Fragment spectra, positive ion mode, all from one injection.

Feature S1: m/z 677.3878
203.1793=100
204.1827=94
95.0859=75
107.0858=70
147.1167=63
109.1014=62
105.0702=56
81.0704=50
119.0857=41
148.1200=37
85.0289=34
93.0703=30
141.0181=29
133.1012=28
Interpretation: Fragments with one fitting formula: 147.1167 C11H15+, 133.1012 C10H13+, 119.0857 C9H11+, 109.1014 C8H13+, 107.0858 C8H11+, 105.0702 C8H9+, 95.0859 C7H11+, 93.0703 C7H9+, 85.0289 C4H5O2+, 81.0704 C6H9+. Observed at 291 s.

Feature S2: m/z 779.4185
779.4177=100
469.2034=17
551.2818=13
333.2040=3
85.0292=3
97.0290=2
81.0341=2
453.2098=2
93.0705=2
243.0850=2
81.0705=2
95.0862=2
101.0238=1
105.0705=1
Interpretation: Likely formula C39H64O14 ([M+Na]+, ion C39H64NaO14+). Observed at 299 s.
Fragment ions: 779.4177 precursor; 551.2818 C27H44NaO10+; 453.2098 C21H34NaO9+; 333.2040 C18H30NaO4+; 243.0850 C9H16NaO6+; 105.0705 C8H9+; 101.0238 C4H5O3+; 97.0290 C5H5O2+; 95.0862 C7H11+; 93.0705 C7H9+; 85.0292 C4H5O2+; 81.0705 C6H9+; 81.0341 C5H5O+

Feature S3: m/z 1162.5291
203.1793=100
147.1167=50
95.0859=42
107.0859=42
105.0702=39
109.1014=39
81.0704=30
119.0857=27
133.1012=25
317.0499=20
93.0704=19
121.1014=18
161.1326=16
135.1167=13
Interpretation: Fragments with one fitting formula: 161.1326 C12H17+, 147.1167 C11H15+, 135.1167 C10H15+, 133.1012 C10H13+, 121.1014 C9H13+, 119.0857 C9H11+, 109.1014 C8H13+, 107.0859 C8H11+, 105.0702 C8H9+, 95.0859 C7H11+, 93.0704 C7H9+, 81.0704 C6H9+. Observed at 282 s.

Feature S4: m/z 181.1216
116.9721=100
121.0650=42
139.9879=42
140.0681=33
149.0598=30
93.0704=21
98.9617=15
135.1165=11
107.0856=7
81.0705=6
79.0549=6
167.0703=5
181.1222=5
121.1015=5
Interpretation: The ion is C11H17O2+. Some main peaks are unassigned, so the spectrum may be mixed. Observed at 311 s.

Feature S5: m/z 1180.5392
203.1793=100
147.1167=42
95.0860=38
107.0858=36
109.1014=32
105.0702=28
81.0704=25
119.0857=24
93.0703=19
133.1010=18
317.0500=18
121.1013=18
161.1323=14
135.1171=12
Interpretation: Fragments with one fitting formula: 161.1323 C12H17+, 147.1167 C11H15+, 135.1171 C10H15+, 133.1010 C10H13+, 121.1013 C9H13+, 119.0857 C9H11+, 109.1014 C8H13+, 107.0858 C8H11+, 105.0702 C8H9+, 95.0860 C7H11+, 93.0703 C7H9+, 81.0704 C6H9+. Observed at 271 s.

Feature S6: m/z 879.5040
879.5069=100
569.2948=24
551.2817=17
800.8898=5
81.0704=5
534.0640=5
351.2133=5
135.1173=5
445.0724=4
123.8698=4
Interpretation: Fragments with one fitting formula: 135.1173 C10H15+, 81.0704 C6H9+. Observed at 305 s.

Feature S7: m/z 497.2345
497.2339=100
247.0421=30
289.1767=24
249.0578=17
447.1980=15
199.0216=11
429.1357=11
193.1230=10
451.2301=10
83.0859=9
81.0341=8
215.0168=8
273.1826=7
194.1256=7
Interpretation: Neutral losses: CH2O2 to 451.2301. Fragments with one fitting formula: 83.0859 C6H11+, 81.0341 C5H5O+. Observed at 282 s.

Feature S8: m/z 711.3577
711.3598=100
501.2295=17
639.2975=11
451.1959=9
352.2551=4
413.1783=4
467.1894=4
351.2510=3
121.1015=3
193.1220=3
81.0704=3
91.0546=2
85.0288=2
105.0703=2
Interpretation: Ion formula probably C34H56NaO14+. This ion alone may not settle the call. Observed at 276 s.
Fragment ions: 711.3598 precursor; 639.2975 C30H48NaO13+ (C4H8O lost); 467.1894 C21H32NaO10+; 413.1783 C18H30NaO9+; 351.2510 C19H36NaO4+; 193.1220 C12H17O2+; 121.1015 C9H13+; 105.0703 C8H9+; 91.0546 C7H7+; 85.0288 C4H5O2+; 81.0704 C6H9+

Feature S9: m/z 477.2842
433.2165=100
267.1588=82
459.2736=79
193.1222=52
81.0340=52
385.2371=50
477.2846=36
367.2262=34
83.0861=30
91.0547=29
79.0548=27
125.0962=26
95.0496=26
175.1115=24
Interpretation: The ion is C27H41O7+. Observed at 282 s.
Fragment ions: 477.2846 precursor; 459.2736 C27H39O6+ (H2O lost); 385.2371 C24H33O4+ (C3H8O3 lost); 367.2262 C24H31O3+ (C3H10O4 lost); 267.1588 C15H23O4+; 193.1222 C12H17O2+; 175.1115 C12H15O+; 125.0962 C8H13O+; 95.0496 C6H7O+; 91.0547 C7H7+; 83.0861 C6H11+; 81.0340 C5H5O+; 79.0548 C6H7+

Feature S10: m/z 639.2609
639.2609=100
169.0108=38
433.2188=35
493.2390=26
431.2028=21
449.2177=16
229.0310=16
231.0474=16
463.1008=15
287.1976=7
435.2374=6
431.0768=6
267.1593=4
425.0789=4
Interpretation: Ion formula probably C29H44NaO14+. This ion alone may not settle the call. Observed at 280 s.

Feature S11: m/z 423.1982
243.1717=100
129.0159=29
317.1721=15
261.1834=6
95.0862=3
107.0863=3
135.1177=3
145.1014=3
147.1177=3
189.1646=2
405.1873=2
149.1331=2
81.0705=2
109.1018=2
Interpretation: Tentative formulas, best first: C20H32NaO8+ (83% of fragment height). Observed at 283 s.

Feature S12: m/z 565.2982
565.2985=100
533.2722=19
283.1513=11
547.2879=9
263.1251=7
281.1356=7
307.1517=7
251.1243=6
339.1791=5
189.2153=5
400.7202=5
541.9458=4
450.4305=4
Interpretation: Ion formula probably C28H46NaO10+. Observed at 302 s.
Fragment ions: 565.2985 precursor; 547.2879 C28H44NaO9+ (H2O lost); 533.2722 C27H42NaO9+ (CH4O lost); 339.1791 C16H28NaO6+; 307.1517 C15H24NaO5+; 283.1513 C13H24NaO5+; 281.1356 C13H22NaO5+; 263.1251 C13H20NaO4+

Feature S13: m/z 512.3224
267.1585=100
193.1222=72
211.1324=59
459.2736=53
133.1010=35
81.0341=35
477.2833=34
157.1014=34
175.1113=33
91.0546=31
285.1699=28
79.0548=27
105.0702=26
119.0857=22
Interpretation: Likely formula C27H42O8 ([M+NH4]+, ion C27H46NO8+). Observed at 314 s.
Fragment ions: 459.2736 C27H39O6+ (2 H2O + NH3 lost); 285.1699 C15H25O5+; 211.1324 C12H19O3+; 193.1222 C12H17O2+; 175.1113 C12H15O+; 157.1014 C12H13+; 133.1010 C10H13+; 119.0857 C9H11+; 105.0702 C8H9+; 91.0546 C7H7+; 81.0341 C5H5O+; 79.0548 C6H7+

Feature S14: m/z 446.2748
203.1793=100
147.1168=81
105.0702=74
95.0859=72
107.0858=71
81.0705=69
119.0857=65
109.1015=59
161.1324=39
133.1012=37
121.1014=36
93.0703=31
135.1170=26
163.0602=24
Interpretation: Ion formula probably C22H40NO8+. Observed at 276 s.
Fragment ions: 203.1793 C15H23+; 163.0602 C6H11O5+; 161.1324 C12H17+; 147.1168 C11H15+; 135.1170 C10H15+; 133.1012 C10H13+; 121.1014 C9H13+; 119.0857 C9H11+; 109.1015 C8H13+; 107.0858 C8H11+; 105.0702 C8H9+; 95.0859 C7H11+; 93.0703 C7H9+; 81.0705 C6H9+

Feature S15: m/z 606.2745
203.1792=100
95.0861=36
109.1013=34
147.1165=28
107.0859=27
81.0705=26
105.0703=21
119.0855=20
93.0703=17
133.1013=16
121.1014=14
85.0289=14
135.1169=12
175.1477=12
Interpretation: Likely formula C27H40O14 ([M+NH4]+, ion C27H44NO14+). Observed at 285 s.
Fragment ions: 203.1792 C15H23+; 175.1477 C13H19+; 147.1165 C11H15+; 135.1169 C10H15+; 133.1013 C10H13+; 121.1014 C9H13+; 119.0855 C9H11+; 109.1013 C8H13+; 107.0859 C8H11+; 105.0703 C8H9+; 95.0861 C7H11+; 93.0703 C7H9+; 85.0289 C4H5O2+; 81.0705 C6H9+

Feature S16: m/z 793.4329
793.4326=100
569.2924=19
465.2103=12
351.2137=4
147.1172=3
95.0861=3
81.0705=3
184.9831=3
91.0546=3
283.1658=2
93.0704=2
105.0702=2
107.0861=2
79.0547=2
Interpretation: Ion formula probably C40H66NaO14+. Observed at 292 s.
Fragment ions: 793.4326 precursor; 569.2924 C27H46NaO11+; 465.2103 C22H34NaO9+; 351.2137 C18H32NaO5+; 147.1172 C11H15+; 107.0861 C8H11+; 105.0702 C8H9+; 95.0861 C7H11+; 93.0704 C7H9+; 91.0546 C7H7+; 81.0705 C6H9+; 79.0547 C6H7+

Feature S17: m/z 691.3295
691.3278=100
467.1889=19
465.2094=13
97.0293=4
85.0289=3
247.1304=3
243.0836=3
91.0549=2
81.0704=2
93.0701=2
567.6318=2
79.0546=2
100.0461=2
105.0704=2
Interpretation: Likely formula C34H52O13 ([M+Na]+, ion C34H52NaO13+). Observed at 300 s.
Fragment ions: 691.3278 precursor; 467.1889 C21H32NaO10+; 465.2094 C22H34NaO9+; 247.1304 C13H20NaO3+; 243.0836 C9H16NaO6+; 105.0704 C8H9+; 97.0293 C5H5O2+; 93.0701 C7H9+; 91.0549 C7H7+; 85.0289 C4H5O2+; 81.0704 C6H9+; 79.0546 C6H7+

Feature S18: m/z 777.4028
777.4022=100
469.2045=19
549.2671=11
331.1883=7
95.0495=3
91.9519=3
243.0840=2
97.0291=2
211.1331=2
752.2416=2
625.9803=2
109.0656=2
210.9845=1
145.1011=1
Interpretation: Ion formula probably C39H62NaO14+. Observed at 288 s.
Fragment ions: 777.4022 precursor; 549.2671 C27H42NaO10+; 469.2045 C21H34NaO10+; 331.1883 C18H28NaO4+; 243.0840 C9H16NaO6+; 211.1331 C12H19O3+; 210.9845 C6H4NaO7+; 145.1011 C11H13+; 109.0656 C7H9O+; 97.0291 C5H5O2+; 95.0495 C6H7O+

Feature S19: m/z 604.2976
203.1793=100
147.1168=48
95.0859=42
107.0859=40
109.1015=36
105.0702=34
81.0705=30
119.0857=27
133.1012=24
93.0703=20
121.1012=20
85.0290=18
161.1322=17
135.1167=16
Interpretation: Ion formula probably C28H46NO13+. This ion alone may not settle the call. Observed at 270 s.
Fragment ions: 203.1793 C15H23+; 161.1322 C12H17+; 147.1168 C11H15+; 135.1167 C10H15+; 133.1012 C10H13+; 121.1012 C9H13+; 119.0857 C9H11+; 109.1015 C8H13+; 107.0859 C8H11+; 105.0702 C8H9+; 95.0859 C7H11+; 93.0703 C7H9+; 85.0290 C4H5O2+; 81.0705 C6H9+

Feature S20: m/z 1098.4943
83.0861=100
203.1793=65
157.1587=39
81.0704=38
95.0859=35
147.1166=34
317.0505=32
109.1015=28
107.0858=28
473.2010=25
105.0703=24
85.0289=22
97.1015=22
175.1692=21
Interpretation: Fragments with one fitting formula: 157.1587 C10H21O+, 147.1166 C11H15+, 109.1015 C8H13+, 107.0858 C8H11+, 105.0703 C8H9+, 97.1015 C7H13+, 95.0859 C7H11+, 85.0289 C4H5O2+, 83.0861 C6H11+, 81.0704 C6H9+. Observed at 283 s.

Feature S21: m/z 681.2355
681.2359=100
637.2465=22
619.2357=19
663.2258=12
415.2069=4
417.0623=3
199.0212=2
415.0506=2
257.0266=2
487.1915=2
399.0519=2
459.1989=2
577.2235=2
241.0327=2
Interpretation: Ion formula probably C30H42NaO16+. Observed at 293 s.
Fragment ions: 681.2359 precursor; 663.2258 C30H40NaO15+ (H2O lost); 637.2465 C29H42NaO14+ (CO2 lost); 619.2357 C29H40NaO13+ (CH2O3 lost); 459.1989 C23H32NaO8+; 257.0266 C8H10NaO8+; 241.0327 C8H10NaO7+; 199.0212 C6H8NaO6+

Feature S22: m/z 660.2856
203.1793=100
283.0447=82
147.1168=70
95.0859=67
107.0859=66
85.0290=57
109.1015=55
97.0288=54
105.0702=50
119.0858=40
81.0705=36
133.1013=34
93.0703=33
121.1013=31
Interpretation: Ion formula probably C30H46NO15+. Observed at 284 s.
Fragment ions: 283.0447 C12H11O8+; 203.1793 C15H23+; 147.1168 C11H15+; 133.1013 C10H13+; 121.1013 C9H13+; 119.0858 C9H11+; 109.1015 C8H13+; 107.0859 C8H11+; 105.0702 C8H9+; 97.0288 C5H5O2+; 95.0859 C7H11+; 93.0703 C7H9+; 85.0290 C4H5O2+; 81.0705 C6H9+

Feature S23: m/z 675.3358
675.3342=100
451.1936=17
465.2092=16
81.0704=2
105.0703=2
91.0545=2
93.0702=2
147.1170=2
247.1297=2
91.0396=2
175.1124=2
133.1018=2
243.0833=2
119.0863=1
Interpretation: Fragments with one fitting formula: 147.1170 C11H15+, 133.1018 C10H13+, 119.0863 C9H11+, 105.0703 C8H9+, 93.0702 C7H9+, 91.0545 C7H7+, 91.0396 C3H7O3+, 81.0704 C6H9+. Observed at 310 s.

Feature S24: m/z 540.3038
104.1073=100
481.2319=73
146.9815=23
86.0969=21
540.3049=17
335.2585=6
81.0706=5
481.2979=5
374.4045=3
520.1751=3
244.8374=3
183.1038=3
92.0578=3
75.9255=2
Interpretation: Likely formula C26H48NO7P ([M+Na]+, ion C26H48NNaO7P+). Likely class: Glycerophospholipids. Observed at 314 s.
Fragment ions: 540.3049 precursor; 481.2319 C23H39NaO7P+ (C3H9N lost); 335.2585 C21H35O3+; 146.9815 C2H5NaO4P+; 104.1073 C5H14NO+; 86.0969 C5H12N+; 81.0706 C6H9+

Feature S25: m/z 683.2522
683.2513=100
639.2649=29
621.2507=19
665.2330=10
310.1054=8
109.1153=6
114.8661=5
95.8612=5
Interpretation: Likely formula C30H44O16 ([M+Na]+, ion C30H44NaO16+). This ion alone may not settle the call. Observed at 301 s.
Fragment ions: 683.2513 precursor; 639.2649 C29H44NaO14+ (CO2 lost); 621.2507 C29H42NaO13+ (CH2O3 lost); 310.1054 C15H18O7+•

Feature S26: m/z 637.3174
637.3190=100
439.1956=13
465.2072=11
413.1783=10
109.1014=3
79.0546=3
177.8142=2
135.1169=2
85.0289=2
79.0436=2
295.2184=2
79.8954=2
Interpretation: Fragments with one fitting formula: 135.1169 C10H15+, 109.1014 C8H13+, 85.0289 C4H5O2+, 79.0546 C6H7+. Observed at 293 s.

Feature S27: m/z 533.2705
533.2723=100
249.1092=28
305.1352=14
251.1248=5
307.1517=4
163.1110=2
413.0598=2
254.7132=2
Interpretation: Likely formula C27H42O9 ([M+Na]+, ion C27H42NaO9+). Observed at 296 s.
Fragment ions: 533.2723 precursor; 307.1517 C15H24NaO5+; 249.1092 C12H18NaO4+

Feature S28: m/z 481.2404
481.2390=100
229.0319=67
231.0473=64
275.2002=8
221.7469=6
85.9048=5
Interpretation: Tentative formulas, best first: C23H38NaO9+ (80% of fragment height). Observed at 307 s.

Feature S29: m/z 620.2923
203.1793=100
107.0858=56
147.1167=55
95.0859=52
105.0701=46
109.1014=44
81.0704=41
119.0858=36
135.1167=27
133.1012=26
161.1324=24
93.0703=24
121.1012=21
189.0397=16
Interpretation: Ion formula probably C28H46NO14+. Observed at 274 s.
Fragment ions: 203.1793 C15H23+; 189.0397 C7H9O6+; 161.1324 C12H17+; 147.1167 C11H15+; 135.1167 C10H15+; 133.1012 C10H13+; 121.1012 C9H13+; 119.0858 C9H11+; 109.1014 C8H13+; 107.0858 C8H11+; 105.0701 C8H9+; 95.0859 C7H11+; 93.0703 C7H9+; 81.0704 C6H9+

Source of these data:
Organism: Stachytarpheta cayennensis
MS platform: Q Exactive
Preparation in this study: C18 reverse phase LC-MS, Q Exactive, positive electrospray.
Material: plant
Extract: methanol-water (4:1)
Latitude and longitude as deposited: 21.63 N, 158.04 W
Method: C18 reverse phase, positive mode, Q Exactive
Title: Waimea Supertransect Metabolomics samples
